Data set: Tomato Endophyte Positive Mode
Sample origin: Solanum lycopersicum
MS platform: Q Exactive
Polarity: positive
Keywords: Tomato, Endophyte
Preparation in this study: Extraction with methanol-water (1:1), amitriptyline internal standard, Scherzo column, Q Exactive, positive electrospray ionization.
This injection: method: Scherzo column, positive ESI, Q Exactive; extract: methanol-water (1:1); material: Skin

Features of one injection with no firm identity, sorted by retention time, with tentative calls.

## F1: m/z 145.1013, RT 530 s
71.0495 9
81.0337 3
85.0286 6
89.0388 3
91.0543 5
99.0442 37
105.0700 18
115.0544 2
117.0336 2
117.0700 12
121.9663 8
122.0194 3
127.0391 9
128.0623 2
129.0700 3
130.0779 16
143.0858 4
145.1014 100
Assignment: Best ion formula, uncertain: C11H13+.

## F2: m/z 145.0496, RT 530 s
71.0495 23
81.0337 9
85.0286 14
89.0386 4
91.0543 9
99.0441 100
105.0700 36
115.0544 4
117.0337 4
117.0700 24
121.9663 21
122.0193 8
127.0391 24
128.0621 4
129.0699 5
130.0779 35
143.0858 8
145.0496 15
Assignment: Composition C6H9O4+; not identified further. A better scan would help confirm this. (p = 0.98).
Peak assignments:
71.0495 C4H7O+ loss of C2H2O3
81.0337 C5H5O+ loss of CH2O2 + H2O
85.0286 C4H5O2+ loss of C2H4O2
99.0441 C5H7O2+ loss of CH2O2
127.0391 C6H7O3+ loss of H2O
145.0496 C6H9O4+ (precursor)

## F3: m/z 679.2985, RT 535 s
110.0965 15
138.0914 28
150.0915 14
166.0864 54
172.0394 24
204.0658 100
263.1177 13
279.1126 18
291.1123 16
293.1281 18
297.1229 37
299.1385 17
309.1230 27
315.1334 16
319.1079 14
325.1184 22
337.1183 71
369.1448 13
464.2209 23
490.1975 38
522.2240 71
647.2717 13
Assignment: [M+H]+ of C35H42N4O10; best candidate, uncertain: Hv-NCC-1, COC(=O)C1C(=O)c2c([nH]c(Cc3[nH]c(C=O)c(C)c3CCO)c2C)C1c1[nH]c(CC2NC(=O)C(C(O)CO)=C2C)c(C)c1CCC(=O)O. (p = 0.57).
Ranked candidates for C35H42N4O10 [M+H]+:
Hv-NCC-1, COC(=O)C1C(=O)c2c([nH]c(Cc3[nH]c(C=O)c(C)c3CCO)c2C)C1c1[nH]c(CC2NC(=O)C(C(O)CO)=C2C)c(C)c1CCC(=O)O: 0.57
not listed: 0.43
Peak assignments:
110.0965 C7H12N+
138.0914 C8H12NO+
150.0915 C9H12NO+
166.0864 C9H12NO2+
172.0394 C10H6NO2+
204.0658 C11H10NO3+
263.1177 C17H15N2O+
279.1126 C17H15N2O2+
291.1123 C18H15N2O2+
293.1281 C18H17N2O2+
297.1229 C17H17N2O3+
299.1385 C17H19N2O3+
309.1230 C18H17N2O3+
315.1334 C17H19N2O4+
319.1079 C19H15N2O3+
325.1184 C18H17N2O4+
337.1183 C19H17N2O4+
369.1448 C20H21N2O5+
490.1975 C27H28N3O6+
522.2240 C28H32N3O7+
647.2717 C34H39N4O9+ loss of CH4O

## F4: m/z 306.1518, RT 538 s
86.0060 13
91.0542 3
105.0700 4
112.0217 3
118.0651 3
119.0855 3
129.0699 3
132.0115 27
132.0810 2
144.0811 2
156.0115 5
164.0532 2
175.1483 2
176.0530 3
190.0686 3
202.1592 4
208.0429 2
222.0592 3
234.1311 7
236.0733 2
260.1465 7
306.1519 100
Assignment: Best ion formula, uncertain: C17H24NO2S+. This ion alone may not settle the call. (p = 0.74).
Peak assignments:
86.0060 C3H4NS+
91.0542 C7H7+
105.0700 C8H9+
112.0217 C5H6NS+
118.0651 C8H8N+
119.0855 C9H11+
129.0699 C10H9+
132.0115 C4H6NO2S+
132.0810 C9H10N+
144.0811 C10H10N+
156.0115 C6H6NO2S+
164.0532 C9H10NS+
175.1483 C13H19+
176.0530 C10H10NS+
190.0686 C11H12NS+
202.1592 C14H20N+
208.0429 C10H10NO2S+ loss of C7H14
222.0592 C11H12NO2S+ loss of C6H12
234.1311 C14H20NS+ loss of C3H4O2
236.0733 C12H14NO2S+ loss of C5H10
260.1465 C16H22NS+ loss of CH2O2
306.1519 C17H24NO2S+ (precursor)

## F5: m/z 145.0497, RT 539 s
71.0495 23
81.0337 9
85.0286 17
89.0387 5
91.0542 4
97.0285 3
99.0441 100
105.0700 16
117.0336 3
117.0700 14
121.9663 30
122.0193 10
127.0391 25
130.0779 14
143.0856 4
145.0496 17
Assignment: Composition C6H9O4+; not identified further. A better scan would help confirm this. (p = 0.98).
Peak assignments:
71.0495 C4H7O+ loss of C2H2O3
81.0337 C5H5O+ loss of CH2O2 + H2O
85.0286 C4H5O2+ loss of C2H4O2
99.0441 C5H7O2+ loss of CH2O2
127.0391 C6H7O3+ loss of H2O
145.0496 C6H9O4+ (precursor)

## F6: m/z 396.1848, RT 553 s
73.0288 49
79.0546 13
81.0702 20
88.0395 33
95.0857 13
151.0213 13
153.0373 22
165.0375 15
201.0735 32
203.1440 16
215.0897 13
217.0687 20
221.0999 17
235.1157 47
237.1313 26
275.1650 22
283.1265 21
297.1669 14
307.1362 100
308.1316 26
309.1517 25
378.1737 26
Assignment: Losses from the precursor: H2O to 378.1737. Formula candidates: C20H30NO5S+, score 0.89. If right, neutral C20H29NO5S, [M+H]+. If C20H30NO5S+: fragments: 378.1737 C20H28NO4S+, 309.1517 C17H25O3S+, 308.1316 C16H22NO3S+, 307.1362 C17H23O3S+, 275.1650 C17H23O3+, 237.1313 C14H21OS+, 235.1157 C14H19OS+, 221.0999 C13H17OS+, 217.0687 C13H13OS+, 215.0897 C14H15S+, 203.1440 C14H19O+, 201.0735 C13H13S+, 165.0375 C9H9OS+, 153.0373 C8H9OS+, 151.0213 C8H7OS+, 95.0857 C7H11+, 88.0395 C3H6NO2+, 81.0702 C6H9+, 79.0546 C6H7+, 73.0288 C3H5O2+. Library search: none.

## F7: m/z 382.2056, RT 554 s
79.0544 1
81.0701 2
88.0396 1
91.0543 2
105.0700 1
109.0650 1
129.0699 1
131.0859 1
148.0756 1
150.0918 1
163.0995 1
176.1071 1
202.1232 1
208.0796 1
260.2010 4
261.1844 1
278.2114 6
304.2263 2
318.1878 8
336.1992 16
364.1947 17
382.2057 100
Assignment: Best ion formula, uncertain: C20H32NO4S+. (p = 0.70).
Peak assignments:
79.0544 C6H7+
81.0701 C6H9+
88.0396 C3H6NO2+
91.0543 C7H7+
105.0700 C8H9+
109.0650 C7H9O+
129.0699 C10H9+
131.0859 C10H11+
148.0756 C9H10NO+
150.0918 C9H12NO+
176.1071 C11H14NO+
202.1232 C13H16NO+
208.0796 C11H14NOS+
260.2010 C17H26NO+
261.1844 C17H25O2+
278.2114 C17H28NO2+
304.2263 C19H30NO2+ loss of CH2O2S
318.1878 C19H28NOS+ loss of CH2O2 + H2O
336.1992 C19H30NO2S+ loss of CH2O2
364.1947 C20H30NO3S+ loss of H2O
382.2057 C20H32NO4S+ (precursor)

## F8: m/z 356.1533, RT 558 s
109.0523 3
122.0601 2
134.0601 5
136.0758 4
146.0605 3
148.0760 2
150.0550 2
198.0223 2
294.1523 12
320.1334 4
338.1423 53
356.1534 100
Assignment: Losses from the precursor: H2O to 338.1423. Formula candidates: C17H26NO5S+, score 0.89. If right, neutral C17H25NO5S, [M+H]+. If C17H26NO5S+: main product ions: 338.1423 C17H24NO4S+, 320.1334 C17H22NO3S+, 294.1523 C16H24NO2S+, 150.0550 C8H8NO2+, 146.0605 C9H8NO+, 136.0758 C8H10NO+, 134.0601 C8H8NO+, 122.0601 C7H8NO+. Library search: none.

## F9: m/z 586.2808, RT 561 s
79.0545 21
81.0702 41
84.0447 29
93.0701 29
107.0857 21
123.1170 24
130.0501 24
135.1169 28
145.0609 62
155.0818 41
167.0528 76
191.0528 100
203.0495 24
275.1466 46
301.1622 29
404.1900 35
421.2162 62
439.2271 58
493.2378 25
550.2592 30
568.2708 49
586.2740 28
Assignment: Losses from the precursor: H2O to 568.2708, 2 H2O to 550.2592. Low-mass fragments fit 155.0818 C7H11N2O2+, 145.0609 C5H9N2O3+, 135.1169 C10H15+, 130.0501 C5H8NO3+, 123.1170 C9H15+, 107.0857 C8H11+, 93.0701 C7H9+, 84.0447 C4H6NO+, 81.0702 C6H9+, 79.0545 C6H7+. Often a marker: 84.0447 (glutamate or glutamine fragment); isomers are possible. Formula candidates: C27H44N3O9S+, score 0.26. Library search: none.

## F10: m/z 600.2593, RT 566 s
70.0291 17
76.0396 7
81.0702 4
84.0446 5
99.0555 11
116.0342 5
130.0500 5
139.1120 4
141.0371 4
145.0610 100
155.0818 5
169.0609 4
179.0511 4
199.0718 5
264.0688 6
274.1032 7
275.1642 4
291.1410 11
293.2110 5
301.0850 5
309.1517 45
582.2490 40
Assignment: Best ion formula, uncertain: C27H42N3O10S+. (p = 0.68).
Peak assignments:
70.0291 C3H4NO+
76.0396 C2H6NO2+
81.0702 C6H9+
84.0446 C4H6NO+
99.0555 C4H7N2O+
116.0342 C4H6NO3+
130.0500 C5H8NO3+
141.0371 C7H9OS+
145.0610 C5H9N2O3+
155.0818 C7H11N2O2+
199.0718 C8H11N2O4+
274.1032 C10H16N3O6+
275.1642 C17H23O3+
291.1410 C17H23O2S+
293.2110 C18H29O3+
309.1517 C17H25O3S+
582.2490 C27H40N3O9S+ loss of H2O

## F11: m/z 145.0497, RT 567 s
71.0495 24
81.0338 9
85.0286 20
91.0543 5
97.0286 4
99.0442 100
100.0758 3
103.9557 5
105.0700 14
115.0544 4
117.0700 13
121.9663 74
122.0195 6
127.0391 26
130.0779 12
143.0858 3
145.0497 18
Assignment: Composition C6H9O4+; not identified further. A better scan would help confirm this. (p = 0.98).
Peak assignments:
71.0495 C4H7O+ loss of C2H2O3
81.0338 C5H5O+ loss of CH2O2 + H2O
85.0286 C4H5O2+ loss of C2H4O2
97.0286 C5H5O2+ loss of CH4O2
99.0442 C5H7O2+ loss of CH2O2
127.0391 C6H7O3+ loss of H2O
145.0497 C6H9O4+ (precursor)

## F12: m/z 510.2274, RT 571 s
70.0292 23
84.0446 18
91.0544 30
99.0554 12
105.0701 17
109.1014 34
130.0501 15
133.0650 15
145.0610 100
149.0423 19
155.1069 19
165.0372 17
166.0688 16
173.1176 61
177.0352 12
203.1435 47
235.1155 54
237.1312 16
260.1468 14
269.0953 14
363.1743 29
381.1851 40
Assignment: Losses from the precursor: C5H7NO3 to 381.1851. Low-mass fragments fit 173.1176 C9H17O3+, 155.1069 C9H15O2+, 145.0610 C5H9N2O3+, 130.0501 C5H8NO3+, 109.1014 C8H13+, 105.0701 C8H9+, 99.0554 C4H7N2O+, 91.0544 C7H7+, 84.0446 C4H6NO+, 70.0292 C3H4NO+. Often a marker: 91.0544 (benzyl or tropylium), 84.0446 (glutamate or glutamine fragment); isomers are possible. Formula candidates: C24H36N3O7S+, score 0.13. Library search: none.

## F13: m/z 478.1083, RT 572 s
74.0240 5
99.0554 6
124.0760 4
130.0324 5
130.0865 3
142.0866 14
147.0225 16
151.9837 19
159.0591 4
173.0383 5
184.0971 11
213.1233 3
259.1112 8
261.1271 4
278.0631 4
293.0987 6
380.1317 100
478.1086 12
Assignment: Losses from the precursor: H3PO4 to 380.1317. Low-mass fragments fit 142.0866 C7H12NO2+, 99.0554 C4H7N2O+. Formula: undetermined. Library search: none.

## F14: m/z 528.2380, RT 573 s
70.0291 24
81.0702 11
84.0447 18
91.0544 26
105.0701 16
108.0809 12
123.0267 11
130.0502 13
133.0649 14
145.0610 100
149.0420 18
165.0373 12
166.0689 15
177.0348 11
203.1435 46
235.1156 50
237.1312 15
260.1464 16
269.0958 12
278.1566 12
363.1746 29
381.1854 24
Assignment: Low-mass fragments fit 145.0610 C5H9N2O3+, 130.0502 C5H8NO3+, 108.0809 C7H10N+, 105.0701 C8H9+, 91.0544 C7H7+, 84.0447 C4H6NO+, 81.0702 C6H9+, 70.0291 C3H4NO+. Often a marker: 91.0544 (benzyl or tropylium), 84.0447 (glutamate or glutamine fragment); isomers are possible. Formula candidates: C24H38N3O8S+, score 0.14. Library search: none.

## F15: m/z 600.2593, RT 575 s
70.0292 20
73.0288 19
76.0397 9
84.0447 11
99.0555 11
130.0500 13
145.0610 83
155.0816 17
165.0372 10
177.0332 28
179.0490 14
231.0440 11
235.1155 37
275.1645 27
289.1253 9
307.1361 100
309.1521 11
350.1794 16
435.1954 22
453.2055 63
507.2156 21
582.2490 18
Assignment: Best ion formula, uncertain: C27H42N3O10S+. (p = 0.71).
Peak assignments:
70.0292 C3H4NO+
73.0288 C3H5O2+
76.0397 C2H6NO2+
84.0447 C4H6NO+
99.0555 C4H7N2O+
130.0500 C5H8NO3+
145.0610 C5H9N2O3+
155.0816 C7H11N2O2+
165.0372 C9H9OS+
235.1155 C14H19OS+
275.1645 C17H23O3+
307.1361 C17H23O3S+
309.1521 C17H25O3S+
350.1794 C19H28NO3S+
435.1954 C22H31N2O5S+
453.2055 C22H33N2O6S+
507.2156 C25H35N2O7S+ loss of C2H7NO3
582.2490 C27H40N3O9S+ loss of H2O

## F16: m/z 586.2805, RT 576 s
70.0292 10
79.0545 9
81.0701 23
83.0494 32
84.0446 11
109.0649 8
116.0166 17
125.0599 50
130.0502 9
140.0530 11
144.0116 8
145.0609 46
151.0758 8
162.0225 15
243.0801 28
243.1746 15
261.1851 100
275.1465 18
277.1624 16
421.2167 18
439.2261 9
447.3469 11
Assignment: Low-mass fragments fit 145.0609 C5H9N2O3+, 130.0502 C5H8NO3+, 125.0599 C7H9O2+, 84.0446 C4H6NO+, 83.0494 C5H7O+, 81.0701 C6H9+, 79.0545 C6H7+, 70.0292 C3H4NO+. Formula candidates: C27H44N3O9S+, score 0.13. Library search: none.

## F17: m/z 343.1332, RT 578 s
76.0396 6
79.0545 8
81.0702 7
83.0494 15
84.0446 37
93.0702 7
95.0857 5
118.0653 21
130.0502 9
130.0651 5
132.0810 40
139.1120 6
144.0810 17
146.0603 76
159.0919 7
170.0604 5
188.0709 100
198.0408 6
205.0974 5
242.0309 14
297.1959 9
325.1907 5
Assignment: Low-mass fragments fit 159.0919 C10H11N2+, 144.0810 C10H10N+, 139.1120 C9H15O+, 132.0810 C9H10N+, 130.0502 C5H8NO3+, 118.0653 C8H8N+, 93.0702 C7H9+, 84.0446 C4H6NO+, 83.0494 C5H7O+, 81.0702 C6H9+, 79.0545 C6H7+, 76.0396 C2H6NO2+. Often a marker: 84.0446 (glutamate or glutamine fragment); isomers are possible. Formula: undetermined. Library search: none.

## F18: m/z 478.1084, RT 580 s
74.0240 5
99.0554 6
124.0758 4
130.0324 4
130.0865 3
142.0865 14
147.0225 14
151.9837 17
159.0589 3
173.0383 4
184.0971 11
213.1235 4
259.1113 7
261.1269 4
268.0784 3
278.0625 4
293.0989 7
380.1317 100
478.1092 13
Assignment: Losses from the precursor: H3PO4 to 380.1317. Low-mass fragments fit 142.0865 C7H12NO2+, 99.0554 C4H7N2O+. Formula: undetermined. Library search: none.

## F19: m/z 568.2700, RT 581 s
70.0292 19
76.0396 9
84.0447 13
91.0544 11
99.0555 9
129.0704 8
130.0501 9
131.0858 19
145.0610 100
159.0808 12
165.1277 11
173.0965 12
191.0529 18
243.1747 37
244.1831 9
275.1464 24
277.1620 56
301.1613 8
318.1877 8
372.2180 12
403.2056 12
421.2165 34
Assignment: Low-mass fragments fit 165.1277 C11H17O+, 145.0610 C5H9N2O3+, 131.0858 C10H11+, 130.0501 C5H8NO3+, 129.0704 C10H9+, 99.0555 C4H7N2O+, 91.0544 C7H7+, 84.0447 C4H6NO+, 76.0396 C2H6NO2+, 70.0292 C3H4NO+. Formula candidates: C27H42N3O8S+, score 0.22. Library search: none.

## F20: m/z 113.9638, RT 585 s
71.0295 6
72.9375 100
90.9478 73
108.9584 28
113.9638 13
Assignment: Reads as iron adduct ion (FeC2H4NO+). (p = 0.97)

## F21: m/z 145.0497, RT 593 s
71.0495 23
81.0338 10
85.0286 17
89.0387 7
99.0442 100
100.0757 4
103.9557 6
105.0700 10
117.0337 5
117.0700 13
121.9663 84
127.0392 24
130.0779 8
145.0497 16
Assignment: Composition C6H9O4+; not identified further. A better scan would help confirm this. (p = 0.98).
Peak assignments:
71.0495 C4H7O+ loss of C2H2O3
81.0338 C5H5O+ loss of CH2O2 + H2O
85.0286 C4H5O2+ loss of C2H4O2
99.0442 C5H7O2+ loss of CH2O2
127.0392 C6H7O3+ loss of H2O
145.0497 C6H9O4+ (precursor)

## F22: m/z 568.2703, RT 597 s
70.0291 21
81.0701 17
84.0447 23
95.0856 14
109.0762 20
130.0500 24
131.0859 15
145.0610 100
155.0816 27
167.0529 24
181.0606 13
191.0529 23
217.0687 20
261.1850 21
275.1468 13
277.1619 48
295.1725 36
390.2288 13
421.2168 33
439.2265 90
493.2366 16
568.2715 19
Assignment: Losses from the precursor: C2H5NO2 to 493.2366, C5H7NO3 to 439.2265. Low-mass fragments fit 145.0610 C5H9N2O3+, 131.0859 C10H11+, 130.0500 C5H8NO3+, 109.0762 C6H9N2+, 95.0856 C7H11+, 84.0447 C4H6NO+, 81.0701 C6H9+, 70.0291 C3H4NO+. Often a marker: 84.0447 (glutamate or glutamine fragment); isomers are possible. Formula: undetermined. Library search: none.
